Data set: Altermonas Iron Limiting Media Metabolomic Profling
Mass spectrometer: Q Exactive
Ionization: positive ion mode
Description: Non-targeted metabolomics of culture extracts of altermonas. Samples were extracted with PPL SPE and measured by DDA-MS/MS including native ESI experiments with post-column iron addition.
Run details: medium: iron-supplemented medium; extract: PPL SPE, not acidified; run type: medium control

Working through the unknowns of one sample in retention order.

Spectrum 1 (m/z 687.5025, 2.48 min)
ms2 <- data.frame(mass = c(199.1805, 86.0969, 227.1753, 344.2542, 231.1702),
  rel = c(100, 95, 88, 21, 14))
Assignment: Tentative composition C34H67N6O8+. (p = 0.79).
Chance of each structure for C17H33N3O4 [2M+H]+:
Leu-Leu-Val, CC(C)CC(N)C(=O)NC(CC(C)C)C(=O)NC(C(=O)O)C(C)C, p=0.10
Leu-Ile-Val, CCC(C)C(NC(=O)C(N)CC(C)C)C(=O)NC(C(=O)O)C(C)C, p=0.03
Ile-Leu-Val, CCC(C)C(N)C(=O)NC(CC(C)C)C(=O)NC(C(=O)O)C(C)C, p=0.03
not listed, p=0.84
Assigned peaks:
344.2542: C17H34N3O4+
231.1702: C11H23N2O3+
227.1753: C12H23N2O2+
199.1805: C11H23N2O+
86.0969: C5H12N+

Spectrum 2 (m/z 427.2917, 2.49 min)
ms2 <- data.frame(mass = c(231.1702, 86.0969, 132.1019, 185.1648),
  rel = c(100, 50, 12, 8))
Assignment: Tentative composition C21H39N4O5+. (p = 0.89).
Assigned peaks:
231.1702: C11H23N2O3+
185.1648: C10H21N2O+
132.1019: C6H14NO2+
86.0969: C5H12N+

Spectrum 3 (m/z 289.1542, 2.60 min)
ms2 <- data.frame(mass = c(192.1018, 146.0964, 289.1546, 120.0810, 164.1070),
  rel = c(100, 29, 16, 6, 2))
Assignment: Candidate ion formulas, none certain: C16H21N2O3+ 0.84. The first would be C16H20N2O3 as [M+H]+. Assuming C16H21N2O3+: peaks explained: 192.1018 C11H14NO2+, 146.0964 C10H12N+, 120.0810 C8H10N+.

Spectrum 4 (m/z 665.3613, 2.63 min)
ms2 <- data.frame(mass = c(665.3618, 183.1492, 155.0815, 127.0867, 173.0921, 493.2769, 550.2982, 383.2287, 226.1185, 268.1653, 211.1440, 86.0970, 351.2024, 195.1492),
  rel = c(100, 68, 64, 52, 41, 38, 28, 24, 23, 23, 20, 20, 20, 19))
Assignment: C30H49N8O9+; most likely C30H48N8O9 as [M+H]+. No structure assigned. (p = 0.77).
Assigned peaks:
665.3618: C30H49N8O9+ (precursor)
550.2982: C25H40N7O7+
493.2769: C23H37N6O6+
268.1653: C13H22N3O3+
226.1185: C10H16N3O3+
211.1440: C11H19N2O2+
195.1492: C11H19N2O+
183.1492: C10H19N2O+
173.0921: C7H13N2O3+
155.0815: C7H11N2O2+
127.0867: C6H11N2O+
86.0970: C5H12N+

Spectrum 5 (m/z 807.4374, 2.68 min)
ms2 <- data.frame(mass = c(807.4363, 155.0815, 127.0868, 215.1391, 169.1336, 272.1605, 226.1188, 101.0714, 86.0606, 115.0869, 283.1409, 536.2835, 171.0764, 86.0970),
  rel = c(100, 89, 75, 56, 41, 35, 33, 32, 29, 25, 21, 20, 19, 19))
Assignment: Small ions: 171.0764 C7H11N2O3+, 169.1336 C9H17N2O+, 155.0815 C7H11N2O2+, 127.0868 C6H11N2O+, 115.0869 C5H11N2O+, 101.0714 C4H9N2O+, 86.0970 C5H12N+, 86.0606 C4H8NO+. Commonly read as 86.0970 (leucine or isoleucine immonium), though other structures fit.

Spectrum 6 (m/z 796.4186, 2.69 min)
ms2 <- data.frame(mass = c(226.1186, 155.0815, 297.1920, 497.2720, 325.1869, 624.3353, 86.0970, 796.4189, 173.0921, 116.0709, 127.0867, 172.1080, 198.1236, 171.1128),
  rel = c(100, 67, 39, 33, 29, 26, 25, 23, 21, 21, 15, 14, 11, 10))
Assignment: Small ions: 173.0921 C7H13N2O3+, 172.1080 C7H14N3O2+, 171.1128 C8H15N2O2+, 155.0815 C7H11N2O2+, 127.0867 C6H11N2O+, 116.0709 C5H10NO2+, 86.0970 C5H12N+. Commonly read as 86.0970 (leucine or isoleucine immonium), though other structures fit.

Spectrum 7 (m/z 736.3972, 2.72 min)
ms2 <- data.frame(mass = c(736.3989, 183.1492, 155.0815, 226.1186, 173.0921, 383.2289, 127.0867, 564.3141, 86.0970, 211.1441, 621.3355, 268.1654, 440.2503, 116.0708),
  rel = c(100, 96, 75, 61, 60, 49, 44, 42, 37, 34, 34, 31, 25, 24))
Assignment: C33H54N9O10+; most likely C33H53N9O10 as [M+H]+. No structure assigned. (p = 0.77).
Assigned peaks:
736.3989: C33H54N9O10+ (precursor)
621.3355: C28H45N8O8+
564.3141: C26H42N7O7+
268.1654: C13H22N3O3+
226.1186: C10H16N3O3+
211.1441: C11H19N2O2+
183.1492: C10H19N2O+
173.0921: C7H13N2O3+
155.0815: C7H11N2O2+
127.0867: C6H11N2O+
116.0708: C5H10NO2+
86.0970: C5H12N+

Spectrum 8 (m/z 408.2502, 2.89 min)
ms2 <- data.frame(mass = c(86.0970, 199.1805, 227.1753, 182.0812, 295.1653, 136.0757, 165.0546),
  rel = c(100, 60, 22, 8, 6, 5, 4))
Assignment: Tentatively Ile-Ile-Tyr, CCC(C)C(N)C(=O)NC(C(=O)NC(Cc1ccc(O)cc1)C(=O)O)C(C)CC or a related isomer (C21H33N3O5, [M+H]+). (p = 0.53).
Chance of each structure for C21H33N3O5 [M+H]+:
Ile-Ile-Tyr, CCC(C)C(N)C(=O)NC(C(=O)NC(Cc1ccc(O)cc1)C(=O)O)C(C)CC, p=0.14
Ile-Leu-Tyr, CCC(C)C(N)C(=O)NC(CC(C)C)C(=O)NC(Cc1ccc(O)cc1)C(=O)O, p=0.08
Leu-Leu-Tyr, CC(C)CC(N)C(=O)NC(CC(C)C)C(=O)NC(Cc1ccc(O)cc1)C(=O)O, p=0.06
Leu-Ile-Tyr, CCC(C)C(NC(=O)C(N)CC(C)C)C(=O)NC(Cc1ccc(O)cc1)C(=O)O, p=0.06
not listed, p=0.66
Assigned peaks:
295.1653: C15H23N2O4+
227.1753: C12H23N2O2+
199.1805: C11H23N2O+
182.0812: C9H12NO3+
136.0757: C8H10NO+
86.0970: C5H12N+

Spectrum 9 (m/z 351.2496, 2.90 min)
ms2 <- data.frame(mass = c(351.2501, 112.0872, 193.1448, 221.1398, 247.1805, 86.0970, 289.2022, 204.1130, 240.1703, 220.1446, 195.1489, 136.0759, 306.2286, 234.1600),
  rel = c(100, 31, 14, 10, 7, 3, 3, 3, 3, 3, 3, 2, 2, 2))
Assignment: Small ions: 136.0759 C8H10NO+, 86.0970 C5H12N+.

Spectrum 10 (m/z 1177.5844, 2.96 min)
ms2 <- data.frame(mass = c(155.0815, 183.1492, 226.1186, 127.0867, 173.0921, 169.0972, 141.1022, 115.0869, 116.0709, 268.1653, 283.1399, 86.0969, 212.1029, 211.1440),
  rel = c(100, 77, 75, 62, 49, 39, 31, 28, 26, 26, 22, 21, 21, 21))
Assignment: Small ions: 173.0921 C7H13N2O3+, 169.0972 C8H13N2O2+, 155.0815 C7H11N2O2+, 141.1022 C7H13N2O+, 127.0867 C6H11N2O+, 116.0709 C5H10NO2+, 115.0869 C5H11N2O+, 86.0969 C5H12N+. Commonly read as 86.0969 (leucine or isoleucine immonium), though other structures fit.

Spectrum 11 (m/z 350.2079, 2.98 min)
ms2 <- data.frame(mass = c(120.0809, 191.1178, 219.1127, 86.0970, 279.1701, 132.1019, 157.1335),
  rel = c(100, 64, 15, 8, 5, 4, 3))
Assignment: Tentatively Ala-Phe-Ile, CCC(C)C(NC(=O)C(Cc1ccccc1)NC(=O)C(C)N)C(=O)O or a related isomer (C18H27N3O4, [M+H]+). (p = 0.52).
Chance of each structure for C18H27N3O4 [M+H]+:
Ala-Phe-Leu, CC(C)CC(NC(=O)C(Cc1ccccc1)NC(=O)C(C)N)C(=O)O, p=0.16
Ala-Phe-Ile, CCC(C)C(NC(=O)C(Cc1ccccc1)NC(=O)C(C)N)C(=O)O, p=0.12
not listed, p=0.72
Assigned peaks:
279.1701: C15H23N2O3+ (loss of C3H5NO)
219.1127: C12H15N2O2+
191.1178: C11H15N2O+
132.1019: C6H14NO2+
120.0809: C8H10N+
86.0970: C5H12N+

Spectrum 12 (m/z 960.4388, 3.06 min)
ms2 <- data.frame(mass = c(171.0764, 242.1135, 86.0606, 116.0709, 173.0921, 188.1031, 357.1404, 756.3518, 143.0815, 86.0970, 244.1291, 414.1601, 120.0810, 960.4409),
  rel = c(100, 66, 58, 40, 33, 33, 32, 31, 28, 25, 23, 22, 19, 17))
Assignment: Small ions: 173.0921 C7H13N2O3+, 171.0764 C7H11N2O3+, 143.0815 C6H11N2O2+, 120.0810 C8H10N+, 116.0709 C5H10NO2+, 86.0970 C5H12N+, 86.0606 C4H8NO+. Commonly read as 120.0810 (phenylalanine immonium), 86.0970 (leucine or isoleucine immonium), though other structures fit.

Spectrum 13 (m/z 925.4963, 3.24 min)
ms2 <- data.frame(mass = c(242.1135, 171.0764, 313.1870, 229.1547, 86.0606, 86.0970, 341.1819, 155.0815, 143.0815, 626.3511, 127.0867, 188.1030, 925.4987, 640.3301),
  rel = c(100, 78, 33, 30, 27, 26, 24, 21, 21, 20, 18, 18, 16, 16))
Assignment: Small ions: 171.0764 C7H11N2O3+, 155.0815 C7H11N2O2+, 143.0815 C6H11N2O2+, 127.0867 C6H11N2O+, 86.0970 C5H12N+, 86.0606 C4H8NO+. Commonly read as 86.0970 (leucine or isoleucine immonium), though other structures fit.

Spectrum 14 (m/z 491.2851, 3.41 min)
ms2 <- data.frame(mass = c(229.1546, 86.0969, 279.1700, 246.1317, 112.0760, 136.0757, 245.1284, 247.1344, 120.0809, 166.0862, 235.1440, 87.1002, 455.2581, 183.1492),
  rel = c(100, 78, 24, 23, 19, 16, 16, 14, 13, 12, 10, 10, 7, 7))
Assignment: Small ions: 136.0757 C8H10NO+, 120.0809 C8H10N+, 112.0760 C6H10NO+, 86.0969 C5H12N+. Commonly read as 136.0757 (tyrosine immonium), 86.0969 (leucine or isoleucine immonium), though other structures fit.

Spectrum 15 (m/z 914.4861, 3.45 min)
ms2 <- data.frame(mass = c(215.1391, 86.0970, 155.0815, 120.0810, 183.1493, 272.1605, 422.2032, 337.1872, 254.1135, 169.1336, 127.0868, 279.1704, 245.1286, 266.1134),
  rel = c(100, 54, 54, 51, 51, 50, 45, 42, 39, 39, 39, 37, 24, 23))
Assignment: Small ions: 169.1336 C9H17N2O+, 155.0815 C7H11N2O2+, 127.0868 C6H11N2O+, 120.0810 C8H10N+, 86.0970 C5H12N+. Commonly read as 120.0810 (phenylalanine immonium), 86.0970 (leucine or isoleucine immonium), though other structures fit.
